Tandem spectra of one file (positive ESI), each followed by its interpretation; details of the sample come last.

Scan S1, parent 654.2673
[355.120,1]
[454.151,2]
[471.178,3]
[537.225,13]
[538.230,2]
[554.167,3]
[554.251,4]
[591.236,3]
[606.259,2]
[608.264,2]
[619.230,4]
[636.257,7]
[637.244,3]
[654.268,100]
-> Candidate ion formulas, none certain: C33H40N3O11+ 0.27; C34H44N3O6S2+ 0.15. Losses from the precursor: NH3 to 637.244, H2O to 636.257, H2O + NH3 to 619.230, CH2O2 to 608.264. Elutes at 128 s.

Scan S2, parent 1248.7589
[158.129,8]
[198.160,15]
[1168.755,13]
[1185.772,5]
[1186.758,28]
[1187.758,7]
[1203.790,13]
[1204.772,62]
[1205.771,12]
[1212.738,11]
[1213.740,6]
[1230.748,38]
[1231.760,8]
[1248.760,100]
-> Losses from the precursor: H2O to 1230.748, 2 H2O to 1212.738, CO2 to 1204.772. Elutes at 280 s.

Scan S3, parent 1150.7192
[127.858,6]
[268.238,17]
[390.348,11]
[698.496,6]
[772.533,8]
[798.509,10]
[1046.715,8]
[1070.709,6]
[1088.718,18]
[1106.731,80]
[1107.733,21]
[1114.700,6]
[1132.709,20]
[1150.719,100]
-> Losses from the precursor: H2O to 1132.709, CO2 to 1106.731. Elutes at 281 s.

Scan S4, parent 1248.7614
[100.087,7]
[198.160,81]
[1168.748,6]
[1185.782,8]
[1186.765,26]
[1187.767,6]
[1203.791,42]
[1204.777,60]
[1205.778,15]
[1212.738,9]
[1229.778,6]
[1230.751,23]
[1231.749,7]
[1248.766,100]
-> Losses from the precursor: H2O to 1230.751, 2 H2O to 1212.738, CO2 to 1204.777. Elutes at 285 s.

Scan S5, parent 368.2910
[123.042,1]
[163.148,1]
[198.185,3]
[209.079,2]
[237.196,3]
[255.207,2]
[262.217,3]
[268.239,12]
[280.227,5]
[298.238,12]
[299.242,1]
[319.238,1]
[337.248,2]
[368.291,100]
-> Ion C20H38N3O3+, likely [M+H]+ of C20H37N3O3; structure open. Estimated probability 0.88. Elutes at 277 s.
Peak formulas, by exact mass: 163.148: C12H19+ | 198.185: C12H24NO+ loss of C8H14N2O2 | 237.196: C14H25N2O+ loss of C6H13NO2 | 255.207: C14H27N2O2+ loss of C6H11NO | 262.217: C17H28NO+ loss of C3H10N2O2 | 268.239: C15H30N3O+ loss of C5H8O2 | 280.227: C17H30NO2+ loss of C3H8N2O | 298.238: C17H32NO3+ loss of C3H6N2 | 319.238: C19H31N2O2+ loss of CH7NO | 337.248: C19H33N2O3+ loss of CH5N | 368.291: C20H38N3O3+ (precursor)

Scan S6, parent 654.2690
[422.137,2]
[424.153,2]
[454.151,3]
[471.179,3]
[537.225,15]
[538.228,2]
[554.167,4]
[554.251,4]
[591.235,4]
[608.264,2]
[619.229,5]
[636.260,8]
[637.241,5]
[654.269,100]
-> Candidate ion formulas, none certain: C24H45N3NaO16+ 0.14; C30H44N3O11S+ 0.12. Losses from the precursor: NH3 to 637.241, H2O to 636.260, CH2O2 to 608.264. Elutes at 144 s.

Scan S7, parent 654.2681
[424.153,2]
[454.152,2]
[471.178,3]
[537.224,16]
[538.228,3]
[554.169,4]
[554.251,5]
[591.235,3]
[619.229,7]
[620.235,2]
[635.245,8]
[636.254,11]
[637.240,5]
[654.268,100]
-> Candidate ion formulas, none certain: C33H40N3O11+ 0.15. Losses from the precursor: NH3 to 637.240. Elutes at 149 s.

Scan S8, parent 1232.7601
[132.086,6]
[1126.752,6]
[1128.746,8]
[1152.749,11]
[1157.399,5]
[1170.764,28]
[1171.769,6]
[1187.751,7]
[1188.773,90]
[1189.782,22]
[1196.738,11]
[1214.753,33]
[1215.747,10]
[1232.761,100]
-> Ion C62H110N3O21+, likely [M+H]+ of C62H109N3O21; structure open. Estimated probability 0.78. Elutes at 274 s.
Peak formulas, by exact mass: 1128.746: C60H106NO18+ loss of C2H4N2O3 | 1152.749: C61H106N3O17+ loss of CH4O4 | 1170.764: C61H108N3O18+ loss of CH2O3 | 1188.773: C61H110N3O19+ loss of CO2 | 1196.738: C62H106N3O19+ loss of 2 H2O | 1214.753: C62H108N3O20+ loss of H2O | 1232.761: C62H110N3O21+ (precursor)
Structure candidates for C62H109N3O21 [M+H]+, most likely first: CN=C(N)NCCCC=CCCCC(C)CC(C)C1OC(=O)C(C)C(O)CCC(C)C(O)CC(O)C(C)C(O)CCC(C)C(O)CC2(O)OC(CC(OC(=O)CC(O)O)CC(O)CC(O)C(C)C(O)C=CC=CC1C)CC(OC(=O)CC(=O)O)C2O (10%) | not listed (90%)

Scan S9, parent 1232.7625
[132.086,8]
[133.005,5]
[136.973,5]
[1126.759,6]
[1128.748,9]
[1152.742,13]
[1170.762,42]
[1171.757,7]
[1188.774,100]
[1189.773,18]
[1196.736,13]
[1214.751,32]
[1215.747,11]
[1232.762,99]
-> Ion C62H110N3O21+, likely [M+H]+ of C62H109N3O21; structure open. Estimated probability 0.78. Elutes at 275 s.
Peak formulas, by exact mass: 1128.748: C59H106N3O17+ loss of C3H4O4 | 1170.762: C61H108N3O18+ loss of CH2O3 | 1188.774: C61H110N3O19+ loss of CO2 | 1214.751: C62H108N3O20+ loss of H2O | 1232.762: C62H110N3O21+ (precursor)
Structure candidates for C62H109N3O21 [M+H]+, most likely first: CN=C(N)NCCCC=CCCCC(C)CC(C)C1OC(=O)C(C)C(O)CCC(C)C(O)CC(O)C(C)C(O)CCC(C)C(O)CC2(O)OC(CC(OC(=O)CC(O)O)CC(O)CC(O)C(C)C(O)C=CC=CC1C)CC(OC(=O)CC(=O)O)C2O (10%) | not listed (90%)

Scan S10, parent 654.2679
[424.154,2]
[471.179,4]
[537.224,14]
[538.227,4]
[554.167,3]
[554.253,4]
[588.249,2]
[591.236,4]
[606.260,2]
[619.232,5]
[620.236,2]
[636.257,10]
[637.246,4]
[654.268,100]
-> Losses from the precursor: H2O to 636.257, H2O + NH3 to 619.232. Elutes at 154 s.

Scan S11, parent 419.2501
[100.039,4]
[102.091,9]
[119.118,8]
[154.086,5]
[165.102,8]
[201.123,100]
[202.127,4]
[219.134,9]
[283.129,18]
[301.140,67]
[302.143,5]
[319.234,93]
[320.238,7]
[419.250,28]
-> Tentatively bisucaberin B, NCCCCCN(O)C(=O)CCC(=O)NCCCCCN(O)C(=O)CCC(=O)O (C18H34N4O7, [M+H]+). Class: Fatty Acyls. Estimated probability 0.60. Elutes at 101 s.
Peak formulas, by exact mass: 102.091: C5H12NO+ | 119.118: C5H15N2O+ | 154.086: C8H12NO2+ | 165.102: C9H13N2O+ | 201.123: C9H17N2O3+ | 219.134: C9H19N2O4+ | 301.140: C13H21N2O6+ loss of C5H14N2O | 319.234: C14H31N4O4+ loss of C4H4O3 | 419.250: C18H35N4O7+ (precursor)
Structure candidates for C18H34N4O7 [M+H]+, most likely first: bisucaberin B, NCCCCCN(O)C(=O)CCC(=O)NCCCCCN(O)C(=O)CCC(=O)O (60%) | not listed (40%)

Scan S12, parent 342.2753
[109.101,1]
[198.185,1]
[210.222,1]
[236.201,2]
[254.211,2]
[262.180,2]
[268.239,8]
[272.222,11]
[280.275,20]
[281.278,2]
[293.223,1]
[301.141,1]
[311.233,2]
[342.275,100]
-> Ion C18H36N3O3+, likely [M+H]+ of C18H35N3O3; structure open. Estimated probability 0.86. Elutes at 255 s.
Peak formulas, by exact mass: 109.101: C8H13+ | 198.185: C12H24NO+ loss of C6H12N2O2 | 210.222: C14H28N+ loss of C4H8N2O3 | 236.201: C15H26NO+ loss of C3H10N2O2 | 254.211: C15H28NO2+ loss of C3H8N2O | 268.239: C15H30N3O+ loss of C3H6O2 | 272.222: C15H30NO3+ loss of C3H6N2 | 280.275: C17H34N3+ loss of CH2O3 | 293.223: C17H29N2O2+ loss of CH7NO | 311.233: C17H31N2O3+ loss of CH5N | 342.275: C18H36N3O3+ (precursor)

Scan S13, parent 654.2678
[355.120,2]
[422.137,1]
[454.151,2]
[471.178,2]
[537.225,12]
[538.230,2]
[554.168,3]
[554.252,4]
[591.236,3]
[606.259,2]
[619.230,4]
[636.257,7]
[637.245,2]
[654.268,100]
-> Candidate ion formulas, none certain: C36H41NNaO9+ 0.43. Losses from the precursor: H2O to 636.257, H2O + NH3 to 619.230. Elutes at 123 s.

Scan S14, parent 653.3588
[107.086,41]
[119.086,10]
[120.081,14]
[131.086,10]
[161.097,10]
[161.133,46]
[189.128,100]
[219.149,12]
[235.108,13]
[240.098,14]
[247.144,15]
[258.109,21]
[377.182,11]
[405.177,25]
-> Fragments with one fitting formula: 161.133 C12H17+, 131.086 C10H11+, 120.081 C8H10N+, 119.086 C9H11+, 107.086 C8H11+. Elutes at 238 s.

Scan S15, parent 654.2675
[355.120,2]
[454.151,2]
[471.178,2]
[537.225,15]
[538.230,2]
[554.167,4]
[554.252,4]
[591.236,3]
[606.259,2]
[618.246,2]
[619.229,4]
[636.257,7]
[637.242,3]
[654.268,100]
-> Candidate ion formulas, none certain: C33H40N3O11+ 0.24. Losses from the precursor: NH3 to 637.242, H2O to 636.257, H2O + NH3 to 619.229, 2 H2O to 618.246. Elutes at 133 s.

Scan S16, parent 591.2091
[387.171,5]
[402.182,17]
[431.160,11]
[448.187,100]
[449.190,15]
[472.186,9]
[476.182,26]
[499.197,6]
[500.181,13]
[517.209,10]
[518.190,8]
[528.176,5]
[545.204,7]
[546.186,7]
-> Candidate ion formulas, none certain: C30H31N4O9+ 0.27. Elutes at 119 s.

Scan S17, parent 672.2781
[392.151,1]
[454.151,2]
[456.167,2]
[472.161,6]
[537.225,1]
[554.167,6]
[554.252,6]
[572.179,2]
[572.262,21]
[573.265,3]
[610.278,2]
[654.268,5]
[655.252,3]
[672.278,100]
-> Candidate ion formulas, none certain: C33H42N3O12+ 0.15. Losses from the precursor: NH3 to 655.252, H2O to 654.268. Elutes at 106 s.

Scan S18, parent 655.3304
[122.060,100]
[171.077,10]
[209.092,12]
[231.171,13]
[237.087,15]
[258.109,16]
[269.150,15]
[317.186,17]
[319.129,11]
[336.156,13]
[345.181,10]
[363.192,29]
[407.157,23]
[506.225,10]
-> Best ion formula, uncertain: C27H48N6NaO11+. A better scan would help confirm this. Estimated probability 0.72. Elutes at 199 s.
Peak formulas, by exact mass: 122.060: C7H8NO+ | 171.077: C7H11N2O3+ | 209.092: C10H13N2O3+ | 231.171: C11H23N2O3+ | 258.109: C10H16N3O5+ | 363.192: C19H27N2O5+ | 407.157: C17H27O11+

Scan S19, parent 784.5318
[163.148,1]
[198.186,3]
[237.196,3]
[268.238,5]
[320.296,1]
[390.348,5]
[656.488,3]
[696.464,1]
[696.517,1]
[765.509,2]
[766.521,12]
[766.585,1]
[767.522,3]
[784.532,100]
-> Losses from the precursor: H2O to 766.521. Fragments with one fitting formula: 163.148 C12H19+. Elutes at 276 s.

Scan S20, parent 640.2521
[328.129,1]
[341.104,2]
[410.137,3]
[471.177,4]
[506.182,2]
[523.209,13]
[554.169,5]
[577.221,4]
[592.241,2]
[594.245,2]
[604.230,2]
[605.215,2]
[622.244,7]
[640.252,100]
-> Candidate ion formulas, none certain: C35H39NNaO9+ 0.35. Losses from the precursor: H2O to 622.244, H2O + NH3 to 605.215, 2 H2O to 604.230, CH2O2 to 594.245. Elutes at 115 s.

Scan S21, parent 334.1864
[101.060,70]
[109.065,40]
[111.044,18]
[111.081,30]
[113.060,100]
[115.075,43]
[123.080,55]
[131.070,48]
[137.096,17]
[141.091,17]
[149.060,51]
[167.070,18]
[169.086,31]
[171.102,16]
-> Ion C15H28NO7+, likely [M+NH4]+ of C15H24O7; structure open. Estimated probability 0.87. Elutes at 270 s.
Peak formulas, by exact mass: 101.060: C5H9O2+ | 109.065: C7H9O+ | 111.044: C6H7O2+ | 111.081: C7H11O+ | 113.060: C6H9O2+ | 115.075: C6H11O2+ | 123.080: C8H11O+ | 131.070: C6H11O3+ | 137.096: C9H13O+ loss of C6H15NO6 | 141.091: C8H13O2+ loss of C7H15NO5 | 149.060: C9H9O2+ loss of C6H19NO5 | 167.070: C9H11O3+ loss of C6H17NO4 | 169.086: C9H13O3+ loss of C6H15NO4 | 171.102: C9H15O3+ loss of C6H13NO4

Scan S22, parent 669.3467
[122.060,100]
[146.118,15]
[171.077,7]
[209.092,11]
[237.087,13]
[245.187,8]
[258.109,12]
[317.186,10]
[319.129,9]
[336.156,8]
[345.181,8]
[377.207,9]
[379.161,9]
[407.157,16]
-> Fragments with one fitting formula: 171.077 C7H11N2O3+, 146.118 C7H16NO2+, 122.060 C7H8NO+. Elutes at 214 s.

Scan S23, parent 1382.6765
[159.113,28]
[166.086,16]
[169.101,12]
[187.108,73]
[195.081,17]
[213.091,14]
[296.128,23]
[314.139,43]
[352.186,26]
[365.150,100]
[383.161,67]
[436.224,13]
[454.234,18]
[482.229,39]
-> Fragments with one fitting formula: 169.101 C13H13+, 159.113 C7H15N2O2+. Elutes at 285 s.

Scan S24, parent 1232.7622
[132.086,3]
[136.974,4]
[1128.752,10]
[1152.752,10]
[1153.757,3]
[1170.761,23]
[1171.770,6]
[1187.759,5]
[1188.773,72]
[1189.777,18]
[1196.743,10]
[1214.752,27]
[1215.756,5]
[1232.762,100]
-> Ion C62H110N3O21+, likely [M+H]+ of C62H109N3O21; structure open. Estimated probability 0.79. Elutes at 280 s.
Peak formulas, by exact mass: 1128.752: C59H106N3O17+ loss of C3H4O4 | 1152.752: C61H106N3O17+ loss of CH4O4 | 1170.761: C61H108N3O18+ loss of CH2O3 | 1188.773: C61H110N3O19+ loss of CO2 | 1196.743: C62H106N3O19+ loss of 2 H2O | 1214.752: C62H108N3O20+ loss of H2O | 1232.762: C62H110N3O21+ (precursor)
Structure candidates for C62H109N3O21 [M+H]+, most likely first: CN=C(N)NCCCC=CCCCC(C)CC(C)C1OC(=O)C(C)C(O)CCC(C)C(O)CC(O)C(C)C(O)CCC(C)C(O)CC2(O)OC(CC(OC(=O)CC(O)O)CC(O)CC(O)C(C)C(O)C=CC=CC1C)CC(OC(=O)CC(=O)O)C2O (10%) | not listed (90%)

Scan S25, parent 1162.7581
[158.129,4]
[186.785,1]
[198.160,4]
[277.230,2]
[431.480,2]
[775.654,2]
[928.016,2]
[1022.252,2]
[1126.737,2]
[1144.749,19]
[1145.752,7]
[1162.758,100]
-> Losses from the precursor: H2O to 1144.749, 2 H2O to 1126.737. Fragments with one fitting formula: 158.129 C7H16N3O+. Elutes at 278 s.

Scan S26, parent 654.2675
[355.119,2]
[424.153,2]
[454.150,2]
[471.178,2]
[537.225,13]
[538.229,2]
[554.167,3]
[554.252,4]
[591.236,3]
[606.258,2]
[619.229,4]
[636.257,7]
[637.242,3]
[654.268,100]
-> Candidate ion formulas, none certain: C33H40N3O11+ 0.23. Losses from the precursor: NH3 to 637.242, H2O to 636.257, H2O + NH3 to 619.229. Elutes at 138 s.

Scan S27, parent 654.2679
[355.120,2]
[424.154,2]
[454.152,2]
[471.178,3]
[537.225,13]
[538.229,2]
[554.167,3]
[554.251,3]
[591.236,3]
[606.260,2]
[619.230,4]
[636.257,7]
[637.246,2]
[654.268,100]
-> Losses from the precursor: H2O to 636.257, H2O + NH3 to 619.230. Elutes at 117 s.

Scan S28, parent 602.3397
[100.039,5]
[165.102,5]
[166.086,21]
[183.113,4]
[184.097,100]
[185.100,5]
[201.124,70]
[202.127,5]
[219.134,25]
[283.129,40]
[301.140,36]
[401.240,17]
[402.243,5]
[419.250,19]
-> Tentatively O=C1CCC(=O)N(O)CCCCCNC(=O)CCC(=O)N(O)CCCCCOC(=O)CCC(=O)N(O)CCCCCN1 or a related isomer (C27H47N5O10, [M+H]+). Estimated probability 0.52. Elutes at 170 s.
Peak formulas, by exact mass: 100.039: C4H6NO2+ | 165.102: C9H13N2O+ | 166.086: C9H12NO2+ | 183.113: C9H15N2O2+ | 184.097: C9H14NO3+ | 201.124: C9H17N2O3+ | 219.134: C9H19N2O4+ | 283.129: C13H19N2O5+ | 301.140: C13H21N2O6+ | 419.250: C18H35N4O7+ loss of C9H13NO3
Structure candidates for C27H47N5O10 [M+H]+, most likely first: O=C1CCC(=O)N(O)CCCCCNC(=O)CCC(=O)N(O)CCCCCOC(=O)CCC(=O)N(O)CCCCCN1 (28%) | not listed (72%)

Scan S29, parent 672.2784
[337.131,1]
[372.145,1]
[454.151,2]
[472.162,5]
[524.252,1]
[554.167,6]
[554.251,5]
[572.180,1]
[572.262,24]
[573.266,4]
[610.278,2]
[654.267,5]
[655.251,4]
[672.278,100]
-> Candidate ion formulas, none certain: C33H42N3O12+ 0.26. Losses from the precursor: NH3 to 655.251, H2O to 654.267. Elutes at 96 s.

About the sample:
Sample origin: Streptomyces sp.
MS platform: Q Exactive
Medium: ISP-2 agar
Material: culture extract
Extract: methanol
Time: 14 days
Method: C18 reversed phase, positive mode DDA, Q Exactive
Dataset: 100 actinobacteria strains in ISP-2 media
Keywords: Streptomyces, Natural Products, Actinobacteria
